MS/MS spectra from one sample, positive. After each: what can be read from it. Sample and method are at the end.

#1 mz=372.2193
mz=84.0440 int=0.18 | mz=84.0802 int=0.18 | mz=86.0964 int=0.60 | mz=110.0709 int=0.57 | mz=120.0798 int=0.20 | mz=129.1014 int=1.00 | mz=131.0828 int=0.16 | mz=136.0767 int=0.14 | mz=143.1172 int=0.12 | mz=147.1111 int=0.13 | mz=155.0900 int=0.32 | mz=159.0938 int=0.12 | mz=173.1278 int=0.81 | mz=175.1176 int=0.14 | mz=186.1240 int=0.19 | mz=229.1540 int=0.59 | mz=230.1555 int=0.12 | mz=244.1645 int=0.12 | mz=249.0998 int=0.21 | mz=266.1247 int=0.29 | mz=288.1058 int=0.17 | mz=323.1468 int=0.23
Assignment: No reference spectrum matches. Formula: undetermined. By mass alone: 110.0709 C5H8N3+, 86.0964 C5H12N+, 84.0802 C5H10N+, 84.0440 C4H6NO+. Often a marker: 110.0709 (histidine immonium), 86.0964 (leucine or isoleucine immonium), 84.0802 (lysine or pipecolate immonium); isomers are possible. RT 2.7 min.

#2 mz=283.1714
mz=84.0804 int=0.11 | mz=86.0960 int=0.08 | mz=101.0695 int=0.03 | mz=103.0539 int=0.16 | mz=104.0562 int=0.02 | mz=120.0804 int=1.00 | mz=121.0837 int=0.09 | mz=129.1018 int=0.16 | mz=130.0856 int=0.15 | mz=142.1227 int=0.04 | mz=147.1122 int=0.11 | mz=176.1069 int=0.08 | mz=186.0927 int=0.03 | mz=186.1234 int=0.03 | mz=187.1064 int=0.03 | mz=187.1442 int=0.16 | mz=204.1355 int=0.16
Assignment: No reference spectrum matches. Formula: undetermined. RT 2.7 min.

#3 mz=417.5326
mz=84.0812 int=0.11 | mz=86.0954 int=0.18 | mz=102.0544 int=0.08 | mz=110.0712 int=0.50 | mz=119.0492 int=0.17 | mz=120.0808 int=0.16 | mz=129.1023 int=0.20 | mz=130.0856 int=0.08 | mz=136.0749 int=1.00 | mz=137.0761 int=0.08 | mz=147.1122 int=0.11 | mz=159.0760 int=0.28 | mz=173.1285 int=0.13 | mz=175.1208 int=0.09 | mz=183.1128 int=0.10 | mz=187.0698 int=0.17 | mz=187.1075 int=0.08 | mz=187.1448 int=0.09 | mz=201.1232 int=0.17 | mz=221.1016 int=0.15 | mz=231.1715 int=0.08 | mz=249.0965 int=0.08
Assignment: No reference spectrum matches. Formula: undetermined. By mass alone: 173.1285 C8H17N2O2+, 159.0760 C6H11N2O3+, 147.1122 C6H15N2O2+, 110.0712 C5H8N3+, 102.0544 C4H8NO2+, 84.0812 C5H10N+. Often a marker: 110.0712 (histidine immonium); isomers are possible. RT 2.7 min.

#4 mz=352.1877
mz=84.0432 int=0.03 | mz=86.0960 int=0.08 [C5H12N+] | mz=91.0544 int=0.07 [C7H7+] | mz=110.0700 int=0.06 | mz=119.0484 int=0.08 [C8H7O+] | mz=120.0804 int=0.22 | mz=129.1027 int=0.05 | mz=130.0500 int=0.03 | mz=132.1015 int=0.04 | mz=136.0754 int=1.00 [C8H10NO+] | mz=137.0777 int=0.12 | mz=143.1167 int=0.06 | mz=147.0452 int=0.03 | mz=147.1156 int=0.03 | mz=148.0739 int=0.03 | mz=159.1118 int=0.05 [C7H15N2O2+] | mz=166.0867 int=0.03 | mz=183.1521 int=0.03 | mz=189.1231 int=0.03 | mz=201.1228 int=0.02 | mz=233.1677 int=0.03 | mz=244.1642 int=0.03
Assignment: [M+H]+ of C17H25N3O5; a weak lead is Tyr-Leu-Gly, CC(C)CC(NC(=O)C(N)Cc1ccc(O)cc1)C(=O)NCC(=O)O or something close to it. (p = 0.52). RT 2.8 min.
Possible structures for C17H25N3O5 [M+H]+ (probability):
Tyr-Leu-Gly, CC(C)CC(NC(=O)C(N)Cc1ccc(O)cc1)C(=O)NCC(=O)O (0.17)
Tyr-Ile-Gly, CCC(C)C(NC(=O)C(N)Cc1ccc(O)cc1)C(=O)NCC(=O)O (0.05)
other (0.78)

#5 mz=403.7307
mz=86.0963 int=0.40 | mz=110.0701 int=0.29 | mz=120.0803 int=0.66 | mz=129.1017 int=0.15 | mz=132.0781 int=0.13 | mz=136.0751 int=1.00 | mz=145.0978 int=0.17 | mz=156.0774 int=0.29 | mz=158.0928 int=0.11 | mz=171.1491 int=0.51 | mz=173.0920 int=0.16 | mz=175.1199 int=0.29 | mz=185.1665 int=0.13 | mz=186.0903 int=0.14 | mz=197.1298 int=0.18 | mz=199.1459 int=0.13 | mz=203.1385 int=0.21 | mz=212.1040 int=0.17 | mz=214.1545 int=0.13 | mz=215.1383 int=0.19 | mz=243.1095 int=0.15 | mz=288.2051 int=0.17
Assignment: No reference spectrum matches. Formula: undetermined. By mass alone: 173.0920 C7H13N2O3+, 171.1491 C9H19N2O+, 86.0963 C5H12N+. Often a marker: 86.0963 (leucine or isoleucine immonium); isomers are possible. RT 2.7 min.

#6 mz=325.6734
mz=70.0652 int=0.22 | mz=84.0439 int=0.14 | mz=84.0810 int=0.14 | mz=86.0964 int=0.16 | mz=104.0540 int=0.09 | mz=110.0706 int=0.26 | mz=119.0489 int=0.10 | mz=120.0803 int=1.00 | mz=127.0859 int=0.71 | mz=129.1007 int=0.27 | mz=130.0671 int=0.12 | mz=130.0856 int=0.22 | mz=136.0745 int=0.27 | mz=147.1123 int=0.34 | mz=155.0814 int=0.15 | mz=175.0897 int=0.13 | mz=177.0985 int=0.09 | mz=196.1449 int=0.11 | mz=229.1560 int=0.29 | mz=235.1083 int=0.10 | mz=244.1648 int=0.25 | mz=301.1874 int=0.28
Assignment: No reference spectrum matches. Formula: undetermined. By mass alone: 110.0706 C5H8N3+, 86.0964 C5H12N+, 84.0810 C5H10N+, 84.0439 C4H6NO+, 70.0652 C4H8N+. Often a marker: 110.0706 (histidine immonium), 86.0964 (leucine or isoleucine immonium), 70.0652 (proline immonium); isomers are possible. RT 2.7 min.

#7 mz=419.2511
mz=72.0805 int=0.32 [C4H10N+] | mz=86.0963 int=0.28 [C5H12N+] | mz=98.0599 int=0.11 [C5H8NO+] | mz=110.0704 int=0.11 [C5H8N3+] | mz=116.0701 int=1.00 [C5H10NO2+] | mz=129.1017 int=0.12 | mz=132.1008 int=0.10 [C6H14NO2+] | mz=143.0805 int=0.40 [C6H11N2O2+] | mz=143.1173 int=0.33 [C7H15N2O+] | mz=147.1125 int=0.09 [C6H15N2O2+] | mz=155.1176 int=0.10 [C8H15N2O+] | mz=161.0919 int=0.80 [C6H13N2O3+] | mz=162.0956 int=0.09 | mz=171.0764 int=0.89 [C7H11N2O3+] | mz=172.0773 int=0.08 | mz=173.1275 int=0.56 [C8H17N2O2+] | mz=183.1108 int=0.07 | mz=189.0869 int=0.46 [C7H13N2O4+] | mz=201.1252 int=0.09 | mz=231.1684 int=0.26 | mz=242.1518 int=0.13 | mz=270.1455 int=0.23
Assignment: [M+H]+ of C18H34N4O7; a weak lead is CC(C)CC(NC(=O)C(NC(=O)C(NC(=O)C(N)CO)C(C)O)C(C)C)C(=O)O or something close to it. Likely class: Carboxylic acids and derivatives. (p = 0.51). RT 2.6 min.
Possible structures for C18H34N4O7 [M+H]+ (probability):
CC(C)CC(NC(=O)C(NC(=O)C(NC(=O)C(N)CO)C(C)O)C(C)C)C(=O)O (0.22)
CCC(C)C(NC(=O)C(NC(=O)C(NC(=O)C(N)CO)C(C)O)C(C)C)C(=O)O (in silico) (0.04)
other (0.74)

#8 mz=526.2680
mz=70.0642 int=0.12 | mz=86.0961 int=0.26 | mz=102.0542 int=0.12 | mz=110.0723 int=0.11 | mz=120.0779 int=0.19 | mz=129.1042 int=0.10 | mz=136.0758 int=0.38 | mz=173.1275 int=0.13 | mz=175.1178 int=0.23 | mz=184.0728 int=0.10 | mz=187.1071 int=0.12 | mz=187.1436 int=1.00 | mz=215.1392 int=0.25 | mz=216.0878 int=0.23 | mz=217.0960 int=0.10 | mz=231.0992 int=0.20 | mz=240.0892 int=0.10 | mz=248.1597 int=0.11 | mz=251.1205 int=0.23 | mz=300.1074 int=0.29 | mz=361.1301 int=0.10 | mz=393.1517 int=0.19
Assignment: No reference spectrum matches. Formula: undetermined. By mass alone: 136.0758 C8H10NO+, 102.0542 C4H8NO2+, 86.0961 C5H12N+. Often a marker: 136.0758 (tyrosine immonium); isomers are possible. RT 2.8 min.

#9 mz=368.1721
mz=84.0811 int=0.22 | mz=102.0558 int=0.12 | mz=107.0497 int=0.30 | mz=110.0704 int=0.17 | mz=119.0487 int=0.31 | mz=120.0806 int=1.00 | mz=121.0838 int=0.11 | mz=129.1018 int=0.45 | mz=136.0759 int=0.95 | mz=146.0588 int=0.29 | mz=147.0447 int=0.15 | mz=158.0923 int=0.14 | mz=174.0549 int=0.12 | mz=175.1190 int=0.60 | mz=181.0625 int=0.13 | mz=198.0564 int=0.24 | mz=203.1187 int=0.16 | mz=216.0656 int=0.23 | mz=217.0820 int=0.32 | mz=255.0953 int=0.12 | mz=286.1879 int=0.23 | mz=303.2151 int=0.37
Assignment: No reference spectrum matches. Formula: undetermined. By mass alone: 158.0923 C6H12N3O2+, 136.0759 C8H10NO+, 110.0704 C5H8N3+, 107.0497 C7H7O+, 84.0811 C5H10N+. Often a marker: 136.0759 (tyrosine immonium), 110.0704 (histidine immonium), 84.0811 (lysine or pipecolate immonium); isomers are possible. RT 2.8 min.

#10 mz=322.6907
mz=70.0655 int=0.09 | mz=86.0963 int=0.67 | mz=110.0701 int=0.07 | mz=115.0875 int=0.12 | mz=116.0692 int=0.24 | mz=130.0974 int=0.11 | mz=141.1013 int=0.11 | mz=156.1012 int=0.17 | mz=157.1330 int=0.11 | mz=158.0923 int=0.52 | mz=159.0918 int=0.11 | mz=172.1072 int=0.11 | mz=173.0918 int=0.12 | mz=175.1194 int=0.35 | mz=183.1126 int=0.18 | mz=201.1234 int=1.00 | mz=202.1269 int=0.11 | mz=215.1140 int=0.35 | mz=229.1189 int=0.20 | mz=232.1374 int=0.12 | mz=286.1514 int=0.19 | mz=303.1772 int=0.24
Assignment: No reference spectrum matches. Formula: undetermined. By mass alone: 86.0963 C5H12N+, 70.0655 C4H8N+. Often a marker: 86.0963 (leucine or isoleucine immonium); isomers are possible. RT 2.6 min.

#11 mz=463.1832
mz=70.0644 int=0.15 [C4H8N+] | mz=84.0454 int=0.18 | mz=86.0959 int=0.26 [C5H12N+] | mz=110.0709 int=0.65 [C5H8N3+] | mz=120.0803 int=0.39 | mz=129.1018 int=0.19 | mz=130.0485 int=0.17 | mz=136.0714 int=0.16 [C3H10N3O3+] | mz=141.1007 int=0.18 | mz=146.0597 int=0.20 [C9H8NO+] | mz=156.0773 int=0.62 [C6H10N3O2+] | mz=159.0913 int=0.28 [C10H11N2+] | mz=169.0976 int=0.21 [C8H13N2O2+] | mz=183.1119 int=0.13 [C9H15N2O2+] | mz=188.0701 int=1.00 [C11H10NO2+] | mz=189.0745 int=0.18 | mz=201.1234 int=0.22 [C9H17N2O3+] | mz=205.0968 int=0.22 [C11H13N2O2+] | mz=225.1034 int=0.33 | mz=284.1230 int=0.14 [C12H18N3O5+] | mz=296.1328 int=0.19 [C11H22NO8+] | mz=433.2017 int=0.14
Assignment: C21H27N4O8+; most likely C21H26N4O8 as [M+H]+. No structure assigned. This scan alone may not settle the call. (p = 0.72). RT 2.7 min.

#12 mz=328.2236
mz=70.0649 int=0.32 [C4H8N+] | mz=84.0818 int=0.07 | mz=86.0964 int=0.07 [C5H12N+] | mz=91.0540 int=0.18 [C7H7+] | mz=102.0544 int=0.06 [C4H8NO2+] | mz=110.0711 int=0.08 [C5H8N3+] | mz=119.0493 int=0.25 [C8H7O+] | mz=120.0801 int=0.35 | mz=129.1020 int=0.18 | mz=136.0749 int=0.78 [C8H10NO+] | mz=139.0497 int=0.07 [C6H7N2O2+] | mz=147.1112 int=0.07 | mz=169.1331 int=0.09 [C9H17N2O+] | mz=175.1190 int=0.20 | mz=181.0626 int=0.09 | mz=203.1185 int=0.06 | mz=215.1400 int=0.22 | mz=217.0827 int=0.09 | mz=229.1541 int=1.00 [C11H21N2O3+] | mz=230.1573 int=0.09 | mz=286.1855 int=0.07 | mz=303.2163 int=0.07
Assignment: C16H30N3O4+; most likely C16H29N3O4 as [M+H]+. No structure assigned. (p = 0.96). RT 2.6 min.
Possible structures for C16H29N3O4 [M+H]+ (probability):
Diprotin B, CC(C)CC(NC(=O)C1CCCN1C(=O)C(N)C(C)C)C(=O)O (0.15)
CCC(C)C(NC(=O)C1CCCN1C(=O)C(N)C(C)C)C(=O)O (0.11)
other (0.74)

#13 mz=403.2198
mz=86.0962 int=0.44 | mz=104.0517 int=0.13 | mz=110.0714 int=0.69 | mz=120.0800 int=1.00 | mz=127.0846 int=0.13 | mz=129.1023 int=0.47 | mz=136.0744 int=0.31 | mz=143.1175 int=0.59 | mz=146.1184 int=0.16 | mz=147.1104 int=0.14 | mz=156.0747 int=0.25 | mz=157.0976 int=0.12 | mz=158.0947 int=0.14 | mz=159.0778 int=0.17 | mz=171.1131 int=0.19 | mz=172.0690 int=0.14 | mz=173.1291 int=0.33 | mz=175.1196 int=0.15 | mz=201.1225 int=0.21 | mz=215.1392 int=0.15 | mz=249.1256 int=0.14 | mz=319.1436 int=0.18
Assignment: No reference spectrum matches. Formula: undetermined. By mass alone: 143.1175 C7H15N2O+, 86.0962 C5H12N+. Often a marker: 86.0962 (leucine or isoleucine immonium); isomers are possible. RT 2.8 min.

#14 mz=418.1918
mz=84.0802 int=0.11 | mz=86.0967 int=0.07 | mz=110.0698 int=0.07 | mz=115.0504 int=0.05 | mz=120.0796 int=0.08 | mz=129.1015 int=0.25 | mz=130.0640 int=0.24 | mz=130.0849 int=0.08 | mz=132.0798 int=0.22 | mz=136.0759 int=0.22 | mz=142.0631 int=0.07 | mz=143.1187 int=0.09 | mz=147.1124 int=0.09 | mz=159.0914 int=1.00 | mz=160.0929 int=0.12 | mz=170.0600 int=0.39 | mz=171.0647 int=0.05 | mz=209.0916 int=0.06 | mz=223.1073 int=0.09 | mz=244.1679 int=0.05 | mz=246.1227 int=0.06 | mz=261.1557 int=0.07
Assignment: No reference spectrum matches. Formula: undetermined. By mass alone: 159.0914 C10H11N2+, 147.1124 C6H15N2O2+, 136.0759 C8H10NO+, 115.0504 C4H7N2O2+, 86.0967 C5H12N+, 84.0802 C5H10N+. Often a marker: 159.0914 (tryptophan immonium), 136.0759 (tyrosine immonium); isomers are possible. RT 2.8 min.

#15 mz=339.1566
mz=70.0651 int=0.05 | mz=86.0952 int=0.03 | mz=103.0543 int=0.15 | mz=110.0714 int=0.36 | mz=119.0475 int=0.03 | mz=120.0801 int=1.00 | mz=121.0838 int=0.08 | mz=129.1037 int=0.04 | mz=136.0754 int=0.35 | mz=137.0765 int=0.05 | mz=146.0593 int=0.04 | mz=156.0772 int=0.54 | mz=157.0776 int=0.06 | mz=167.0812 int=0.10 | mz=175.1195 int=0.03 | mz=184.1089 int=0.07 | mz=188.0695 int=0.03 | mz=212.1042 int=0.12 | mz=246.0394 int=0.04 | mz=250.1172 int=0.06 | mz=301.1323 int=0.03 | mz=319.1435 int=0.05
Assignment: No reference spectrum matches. Formula: undetermined. Losses from the precursor: C8H13NO5 to 136.0754. By mass alone: 167.0812 C8H11N2O2+, 136.0754 C8H10NO+, 103.0543 C8H7+, 70.0651 C4H8N+. Often a marker: 136.0754 (tyrosine immonium); isomers are possible. RT 2.6 min.

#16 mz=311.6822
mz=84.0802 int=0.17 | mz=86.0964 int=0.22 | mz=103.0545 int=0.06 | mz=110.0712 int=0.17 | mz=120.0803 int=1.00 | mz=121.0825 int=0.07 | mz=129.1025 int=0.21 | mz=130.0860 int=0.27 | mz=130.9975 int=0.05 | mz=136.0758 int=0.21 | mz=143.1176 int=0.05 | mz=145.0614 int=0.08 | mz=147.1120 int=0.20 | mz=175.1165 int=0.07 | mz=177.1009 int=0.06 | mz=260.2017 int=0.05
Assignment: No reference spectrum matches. Formula: undetermined. By mass alone: 110.0712 C5H8N3+, 103.0545 C8H7+, 86.0964 C5H12N+, 84.0802 C5H10N+. Often a marker: 110.0712 (histidine immonium), 86.0964 (leucine or isoleucine immonium), 84.0802 (lysine or pipecolate immonium); isomers are possible. RT 2.6 min.

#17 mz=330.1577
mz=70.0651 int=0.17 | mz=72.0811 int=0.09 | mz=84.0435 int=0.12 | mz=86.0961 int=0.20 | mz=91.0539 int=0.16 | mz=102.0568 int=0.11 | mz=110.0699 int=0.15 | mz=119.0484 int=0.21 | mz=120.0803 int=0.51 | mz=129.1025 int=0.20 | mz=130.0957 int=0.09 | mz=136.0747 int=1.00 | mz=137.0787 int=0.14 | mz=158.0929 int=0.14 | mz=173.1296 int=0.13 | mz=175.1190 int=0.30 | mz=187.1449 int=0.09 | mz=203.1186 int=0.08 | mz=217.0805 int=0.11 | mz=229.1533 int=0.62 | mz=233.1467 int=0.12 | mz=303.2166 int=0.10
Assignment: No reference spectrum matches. Formula: undetermined. By mass alone: 91.0539 C7H7+, 86.0961 C5H12N+, 72.0811 C4H10N+, 70.0651 C4H8N+. Often a marker: 91.0539 (benzyl or tropylium), 86.0961 (leucine or isoleucine immonium), 70.0651 (proline immonium); isomers are possible. RT 2.7 min.

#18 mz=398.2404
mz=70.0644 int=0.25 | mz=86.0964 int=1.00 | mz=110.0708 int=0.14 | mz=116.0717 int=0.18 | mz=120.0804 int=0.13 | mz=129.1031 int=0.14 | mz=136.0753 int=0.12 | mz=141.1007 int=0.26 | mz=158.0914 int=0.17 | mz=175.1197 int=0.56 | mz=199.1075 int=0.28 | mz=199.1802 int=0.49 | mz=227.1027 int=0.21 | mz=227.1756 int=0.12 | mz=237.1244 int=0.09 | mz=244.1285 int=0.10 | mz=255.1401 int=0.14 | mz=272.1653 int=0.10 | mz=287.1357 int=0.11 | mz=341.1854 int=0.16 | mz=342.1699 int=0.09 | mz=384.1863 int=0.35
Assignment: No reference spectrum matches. Formula candidates: C18H32N5O5+, score 0.11. By mass alone: 158.0914 C6H12N3O2+, 136.0753 C8H10NO+, 110.0708 C5H8N3+, 86.0964 C5H12N+, 70.0644 C4H8N+. Often a marker: 86.0964 (leucine or isoleucine immonium), 70.0644 (proline immonium); isomers are possible. RT 2.7 min.

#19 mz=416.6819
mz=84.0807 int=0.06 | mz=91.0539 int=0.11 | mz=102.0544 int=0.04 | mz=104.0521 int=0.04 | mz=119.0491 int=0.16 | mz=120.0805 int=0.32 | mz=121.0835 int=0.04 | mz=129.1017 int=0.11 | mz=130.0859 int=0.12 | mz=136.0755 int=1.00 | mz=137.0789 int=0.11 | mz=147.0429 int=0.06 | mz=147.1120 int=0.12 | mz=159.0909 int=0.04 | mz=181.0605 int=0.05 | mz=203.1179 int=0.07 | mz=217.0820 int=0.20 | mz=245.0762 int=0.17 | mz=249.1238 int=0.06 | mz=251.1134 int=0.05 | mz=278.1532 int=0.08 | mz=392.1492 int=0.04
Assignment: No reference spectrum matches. Formula: undetermined. By mass alone: 147.1120 C6H15N2O2+, 136.0755 C8H10NO+, 130.0859 C6H12NO2+, 91.0539 C7H7+, 84.0807 C5H10N+. Often a marker: 136.0755 (tyrosine immonium); isomers are possible. RT 2.8 min.

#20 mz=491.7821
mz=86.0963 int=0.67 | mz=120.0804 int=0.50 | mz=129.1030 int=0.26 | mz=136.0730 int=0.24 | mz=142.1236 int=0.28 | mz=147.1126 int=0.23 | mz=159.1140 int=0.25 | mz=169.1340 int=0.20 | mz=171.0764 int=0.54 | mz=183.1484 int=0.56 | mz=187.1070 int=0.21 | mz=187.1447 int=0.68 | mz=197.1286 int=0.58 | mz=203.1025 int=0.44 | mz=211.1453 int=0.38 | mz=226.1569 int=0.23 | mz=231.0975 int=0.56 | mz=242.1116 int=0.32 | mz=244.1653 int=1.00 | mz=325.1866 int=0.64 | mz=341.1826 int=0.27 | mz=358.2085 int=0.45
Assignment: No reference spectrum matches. Formula: undetermined. By mass alone: 171.0764 C7H11N2O3+, 169.1340 C9H17N2O+, 147.1126 C6H15N2O2+, 86.0963 C5H12N+. Often a marker: 86.0963 (leucine or isoleucine immonium); isomers are possible. RT 2.8 min.

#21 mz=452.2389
mz=70.0648 int=0.28 [C4H8N+] | mz=86.0972 int=0.17 [C5H12N+] | mz=110.0708 int=0.21 [C5H8N3+] | mz=120.0815 int=0.21 | mz=127.0849 int=0.22 [C4H12N2NaO+] | mz=129.1019 int=0.33 | mz=130.0498 int=0.10 [C5H8NO3+] | mz=136.0757 int=1.00 [C8H10NO+] | mz=145.0610 int=0.09 [C5H9N2O3+] | mz=147.1136 int=0.11 | mz=155.0818 int=0.19 [C7H11N2O2+] | mz=157.0613 int=0.12 | mz=158.0909 int=0.12 | mz=175.1182 int=0.37 | mz=183.1106 int=0.10 [C7H16N2NaO2+] | mz=183.1480 int=0.30 [C10H19N2O+] | mz=199.1085 int=0.10 [C12H16NaO+] | mz=211.1434 int=0.10 [C11H19N2O2+] | mz=229.1534 int=0.12 [C11H21N2O3+] | mz=233.1278 int=0.14 [C13H17N2O2+] | mz=418.2097 int=0.19 | mz=442.2759 int=0.47
Assignment: Ion formula probably C20H35N3NaO7+. This ion alone may not settle the call. (p = 0.85). RT 2.8 min.

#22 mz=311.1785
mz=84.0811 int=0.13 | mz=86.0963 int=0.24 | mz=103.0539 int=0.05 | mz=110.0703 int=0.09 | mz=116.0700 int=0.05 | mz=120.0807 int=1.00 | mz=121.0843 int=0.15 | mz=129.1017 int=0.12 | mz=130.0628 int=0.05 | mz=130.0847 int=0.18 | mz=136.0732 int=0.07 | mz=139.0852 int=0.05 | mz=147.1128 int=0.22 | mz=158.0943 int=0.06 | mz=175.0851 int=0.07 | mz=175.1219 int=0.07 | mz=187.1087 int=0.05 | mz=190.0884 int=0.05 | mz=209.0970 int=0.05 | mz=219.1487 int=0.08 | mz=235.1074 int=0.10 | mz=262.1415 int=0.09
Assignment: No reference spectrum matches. Formula: undetermined. By mass alone: 147.1128 C6H15N2O2+, 103.0539 C8H7+, 86.0963 C5H12N+, 84.0811 C5H10N+. Often a marker: 86.0963 (leucine or isoleucine immonium); isomers are possible. RT 2.7 min.

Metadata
Organism: Mus musculus
Mass spectrometer: impact
Study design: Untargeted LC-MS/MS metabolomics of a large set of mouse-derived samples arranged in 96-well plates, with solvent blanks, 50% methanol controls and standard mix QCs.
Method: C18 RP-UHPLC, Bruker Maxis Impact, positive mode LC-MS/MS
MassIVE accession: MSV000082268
